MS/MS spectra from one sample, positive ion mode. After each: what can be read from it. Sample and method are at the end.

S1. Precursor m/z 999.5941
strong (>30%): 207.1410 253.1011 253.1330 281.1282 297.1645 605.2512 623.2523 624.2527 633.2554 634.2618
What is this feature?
Not annotated. Eluted at 6.7 min.

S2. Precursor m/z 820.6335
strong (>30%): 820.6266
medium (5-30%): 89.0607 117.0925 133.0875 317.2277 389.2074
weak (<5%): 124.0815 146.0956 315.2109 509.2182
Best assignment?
Low-mass fragments fit 146.0956 C10H12N+, 89.0607 C4H9O2+. Commonly read as 89.0607 (polyethylene glycol unit), though other structures fit. Eluted at 6.7 min.

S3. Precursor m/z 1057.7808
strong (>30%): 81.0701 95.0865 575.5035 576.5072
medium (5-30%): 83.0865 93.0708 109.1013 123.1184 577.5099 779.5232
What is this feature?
Low-mass fragments fit 109.1013 C8H13+, 93.0708 C7H9+, 83.0865 C6H11+, 81.0701 C6H9+. Eluted at 6.7 min.

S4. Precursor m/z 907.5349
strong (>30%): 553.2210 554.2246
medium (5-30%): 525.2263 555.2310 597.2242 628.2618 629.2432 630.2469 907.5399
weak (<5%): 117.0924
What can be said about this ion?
Ion C55H72N4NaO6+, likely [M+Na]+ of C55H72N4O6; structure open. Class: Tetrapyrroles and derivatives. This ion alone may not settle the call. (p = 0.80). Eluted at 6.7 min.
Fragment ions: m/z 555.2310 C36H31N2O4+ | m/z 907.5399 precursor

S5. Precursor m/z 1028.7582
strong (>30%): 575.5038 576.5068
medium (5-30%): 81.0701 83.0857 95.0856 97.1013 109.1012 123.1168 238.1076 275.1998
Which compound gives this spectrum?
Low-mass fragments fit 123.1168 C9H15+, 109.1012 C8H13+, 97.1013 C7H13+, 95.0856 C7H11+, 83.0857 C6H11+, 81.0701 C6H9+. Eluted at 6.8 min.

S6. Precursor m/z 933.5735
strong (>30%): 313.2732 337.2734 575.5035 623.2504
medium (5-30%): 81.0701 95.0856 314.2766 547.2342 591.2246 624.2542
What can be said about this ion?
Low-mass fragments fit 95.0856 C7H11+, 81.0701 C6H9+. Eluted at 6.8 min.

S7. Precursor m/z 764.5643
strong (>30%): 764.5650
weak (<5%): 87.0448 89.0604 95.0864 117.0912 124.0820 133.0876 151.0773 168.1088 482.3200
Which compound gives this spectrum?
Likely the lipid HexCer 36:2;O3 (C42H79NO9, [M+Na]+). A better scan would help confirm this. (p = 0.76). Eluted at 6.8 min.
Fragment ions: m/z 87.0448 C4H7O2+ | m/z 95.0864 C7H11+ | m/z 117.0912 C6H13O2+ | m/z 764.5650 precursor

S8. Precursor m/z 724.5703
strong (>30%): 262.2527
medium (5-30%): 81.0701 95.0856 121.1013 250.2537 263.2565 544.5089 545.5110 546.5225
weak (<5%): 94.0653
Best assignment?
Likely the lipid HexCer 36:3;O2 (C42H77NO8, [M+H]+). (p = 0.70). Eluted at 6.8 min.
Fragment ions: m/z 81.0701 C6H9+ | m/z 94.0653 C6H8N+ | m/z 95.0856 C7H11+ | m/z 250.2537 C17H32N+ | m/z 262.2527 C18H32N+ | m/z 544.5089 C36H66NO2+ | m/z 546.5225 C36H68NO2+

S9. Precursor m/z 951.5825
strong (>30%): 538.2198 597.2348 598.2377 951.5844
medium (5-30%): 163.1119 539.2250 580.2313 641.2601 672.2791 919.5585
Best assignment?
Mass differences fit CH4O to 919.5585. Eluted at 6.8 min.

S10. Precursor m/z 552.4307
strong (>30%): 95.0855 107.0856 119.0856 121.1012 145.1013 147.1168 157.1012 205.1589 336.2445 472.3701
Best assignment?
Low-mass fragments fit 157.1012 C12H13+, 147.1168 C11H15+, 145.1013 C11H13+, 119.0856 C9H11+, 107.0856 C8H11+, 95.0855 C7H11+. Eluted at 6.8 min.

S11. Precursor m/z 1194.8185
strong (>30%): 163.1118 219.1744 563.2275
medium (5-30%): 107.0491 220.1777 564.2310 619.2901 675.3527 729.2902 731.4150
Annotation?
Likely Antioxidant 1010, CC(C)(C)c1cc(CCC(=O)OCC(COC(=O)CCc2cc(C(C)(C)C)c(O)c(C(C)(C)C)c2)(COC(=O)CCc2cc(C(C)(C)C)c(O)c(C(C)(C)C)c2)COC(=O)CCc2cc(C(C)(C)C)c(O)c(C(C)(C)C)c2)cc(C(C)(C)C)c1O (C73H108O12, [M+NH4]+). (p = 0.84). Eluted at 6.8 min.
Fragment ions: m/z 107.0491 C7H7O+ hydroxybenzyl | m/z 163.1118 C11H15O+ | m/z 219.1744 C15H23O+ | m/z 675.3527 C40H51O9+ | m/z 729.2902 C41H45O12+ | m/z 731.4150 C44H59O9+
Chance of each structure for C73H108O12 [M+NH4]+: Antioxidant 1010, CC(C)(C)c1cc(CCC(=O)OCC(COC(=O)CCc2cc(C(C)(C)C)c(O)c(C(C)(C)C)c2)(COC(=O)CCc2cc(C(C)(C)C)c(O)c(C(C)(C)C)c2)COC(=O)CCc2cc(C(C)(C)C)c(O)c(C(C)(C)C)c2)cc(C(C)(C)C)c1O (0.84) | not listed (0.16)

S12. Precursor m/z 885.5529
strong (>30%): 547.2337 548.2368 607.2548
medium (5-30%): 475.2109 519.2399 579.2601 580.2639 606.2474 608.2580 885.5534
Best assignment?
Ion C55H73N4O6+, likely [M+H]+ of C55H72N4O6; structure open. Class: Tetrapyrroles and derivatives. (p = 0.89). Eluted at 6.9 min.
Fragment ions: m/z 519.2399 C32H31N4O3+ | m/z 547.2337 C33H31N4O4+ | m/z 579.2601 C34H35N4O5+ | m/z 606.2474 C35H34N4O6+• | m/z 607.2548 C35H35N4O6+ | m/z 885.5534 precursor
Chance of each structure for C55H72N4O6 [M+H]+: C=CC1=C(C)C2=NC1=CC1=NC(=C(CC)C1=CO)C=c1[nH]c3c(c1C)C(=O)C(C(=O)OC)C=3C1=NC(=C2)C(C)C1CCC(=O)OCC=C(C)CCCC(C)CCCC(C)CCCC(C)C (0.30) | C=CC1=C(C)C2=NC1=CC1=NC(=CC3=NC4=C(C5=NC(=C2)C(C)C5CCC(=O)OCC=C(C)CCCC(C)CCCC(C)CCCC(C)C)C(O)(C(=O)OC)C(=O)C4=C3C)C(CC)=C1C (0.07) | C=CC1=C2C=C3N=C(C=c4[nH]c5c(c4C)C(=O)C(C(=O)OC)C=5C4=NC(=CC(=N2)C1=CO)C(C)C4CCC(=O)OCC=C(C)CCCC(C)CCCC(C)CCCC(C)C)C(CC)=C3C (0.04) | not listed (0.59)

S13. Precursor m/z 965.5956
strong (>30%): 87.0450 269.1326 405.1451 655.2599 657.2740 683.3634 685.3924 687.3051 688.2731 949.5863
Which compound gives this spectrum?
Low-mass fragments fit 87.0450 C4H7O2+. Eluted at 6.9 min.

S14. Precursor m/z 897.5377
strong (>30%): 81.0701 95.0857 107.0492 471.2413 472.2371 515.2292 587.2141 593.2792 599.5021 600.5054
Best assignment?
Low-mass fragments fit 95.0857 C7H11+, 81.0701 C6H9+. Eluted at 6.9 min.

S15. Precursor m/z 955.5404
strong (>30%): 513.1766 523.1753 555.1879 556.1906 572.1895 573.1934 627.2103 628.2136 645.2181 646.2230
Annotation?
Not annotated. Eluted at 6.9 min.

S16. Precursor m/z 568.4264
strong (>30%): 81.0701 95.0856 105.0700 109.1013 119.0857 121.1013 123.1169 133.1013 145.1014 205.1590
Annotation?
Low-mass fragments fit 145.1014 C11H13+, 133.1013 C10H13+, 123.1169 C9H15+, 119.0857 C9H11+, 109.1013 C8H13+, 105.0700 C8H9+, 95.0856 C7H11+, 81.0701 C6H9+. Candidate ion formulas, none certain: C38H54N3O+ 0.09. Eluted at 6.9 min.

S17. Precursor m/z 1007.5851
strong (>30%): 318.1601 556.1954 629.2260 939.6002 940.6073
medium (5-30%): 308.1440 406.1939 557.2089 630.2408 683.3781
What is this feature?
No annotation. Eluted at 6.9 min.

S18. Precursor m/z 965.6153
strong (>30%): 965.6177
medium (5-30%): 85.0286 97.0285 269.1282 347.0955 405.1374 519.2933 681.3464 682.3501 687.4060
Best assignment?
Low-mass fragments fit 85.0286 C4H5O2+. Eluted at 6.9 min.

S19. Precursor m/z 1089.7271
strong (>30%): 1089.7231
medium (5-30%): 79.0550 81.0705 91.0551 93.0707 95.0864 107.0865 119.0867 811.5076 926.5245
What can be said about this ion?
Low-mass fragments fit 107.0865 C8H11+, 95.0864 C7H11+, 93.0707 C7H9+, 91.0551 C7H7+, 81.0705 C6H9+, 79.0550 C6H7+. Commonly read as 91.0551 (benzyl or tropylium), though other structures fit. Eluted at 6.9 min.

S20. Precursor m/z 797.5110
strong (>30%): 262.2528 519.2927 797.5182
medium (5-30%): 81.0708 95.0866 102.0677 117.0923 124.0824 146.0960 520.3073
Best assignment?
Low-mass fragments fit 146.0960 C10H12N+, 81.0708 C6H9+. Eluted at 6.9 min.

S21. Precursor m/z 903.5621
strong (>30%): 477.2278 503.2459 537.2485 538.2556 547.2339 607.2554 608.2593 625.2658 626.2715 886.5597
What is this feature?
Tentative composition C55H75N4O7+. A better scan would help confirm this. (p = 0.72). Eluted at 6.9 min.
Fragment ions: m/z 537.2485 C32H33N4O4+ | m/z 538.2556 C29H36N3O7+ | m/z 547.2339 C33H31N4O4+ | m/z 607.2554 C35H35N4O6+ | m/z 625.2658 C35H37N4O7+ | m/z 626.2715 C35H38N4O7+• | m/z 886.5597 C55H74N4O6+•
Chance of each structure for C55H74N4O7 [M+H]+: C=Cc1c(C)c2cc3nc(c4c5nc(cc6[nH]c(cc1[nH]2)c(C)c6CC)C(C)=C5C(=O)OC4(O)C(=O)OC)C(CCC(=O)OCC=C(C)CCCC(C)CCCC(C)CCCC(C)C)C3C (0.07) | CCC1=C(C)C2=NC1=CC1=C(C)C3=C(O)C(O)(C(=O)OC)C(=C4NC(=CC5=NC(=C2)C(C(C)=O)=C5C)C(C)C4CCC(=O)OCC=C(C)CCCC(C)CCCC(C)CCCC(C)C)C3=N1 (0.04) | not listed (0.89)

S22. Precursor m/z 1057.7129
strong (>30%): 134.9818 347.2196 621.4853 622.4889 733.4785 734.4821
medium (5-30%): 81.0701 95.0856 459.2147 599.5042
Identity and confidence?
Low-mass fragments fit 95.0856 C7H11+, 81.0701 C6H9+. Eluted at 7.0 min.

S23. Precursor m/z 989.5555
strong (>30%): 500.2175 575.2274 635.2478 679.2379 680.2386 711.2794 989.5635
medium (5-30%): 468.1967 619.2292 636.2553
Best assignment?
Unassigned. Eluted at 7.0 min.

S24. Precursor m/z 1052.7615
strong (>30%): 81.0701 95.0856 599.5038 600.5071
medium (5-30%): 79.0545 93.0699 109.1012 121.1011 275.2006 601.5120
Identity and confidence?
Low-mass fragments fit 109.1012 C8H13+, 95.0856 C7H11+, 93.0699 C7H9+, 81.0701 C6H9+, 79.0545 C6H7+. Eluted at 7.0 min.

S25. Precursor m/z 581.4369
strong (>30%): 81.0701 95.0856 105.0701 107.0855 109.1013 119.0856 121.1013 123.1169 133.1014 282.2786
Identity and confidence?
Ion C41H57O2+, likely [M+H]+ of C41H56O2; structure open. (p = 0.71). Eluted at 7.0 min.
Fragment ions: m/z 81.0701 C6H9+ | m/z 95.0856 C7H11+ | m/z 105.0701 C8H9+ | m/z 107.0855 C8H11+ | m/z 109.1013 C8H13+ | m/z 119.0856 C9H11+ | m/z 123.1169 C9H15+ | m/z 133.1014 C10H13+

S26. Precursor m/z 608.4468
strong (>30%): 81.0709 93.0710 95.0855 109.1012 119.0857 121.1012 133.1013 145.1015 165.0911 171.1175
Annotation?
Tentative composition C42H58NO2+. This ion alone may not settle the call. (p = 0.82). Eluted at 7.0 min.
Fragment ions: m/z 81.0709 C6H9+ | m/z 95.0855 C7H11+ | m/z 109.1012 C8H13+ | m/z 119.0857 C9H11+ | m/z 133.1013 C10H13+ | m/z 145.1015 C11H13+ | m/z 165.0911 C10H13O2+ | m/z 171.1175 C13H15+

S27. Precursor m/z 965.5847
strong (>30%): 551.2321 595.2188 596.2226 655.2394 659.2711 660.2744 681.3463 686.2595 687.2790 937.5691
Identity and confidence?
Unassigned. Eluted at 7.0 min.

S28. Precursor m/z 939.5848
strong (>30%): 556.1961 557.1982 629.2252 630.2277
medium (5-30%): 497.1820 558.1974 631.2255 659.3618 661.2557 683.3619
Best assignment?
Unassigned. Eluted at 7.0 min.

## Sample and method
Organism or sample type: Zea mays
Acquired on: Q-Exactive
Preparation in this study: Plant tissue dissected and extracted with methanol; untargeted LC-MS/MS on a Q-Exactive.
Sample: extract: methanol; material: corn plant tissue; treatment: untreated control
Title: Corn-Bacillus Interaction V
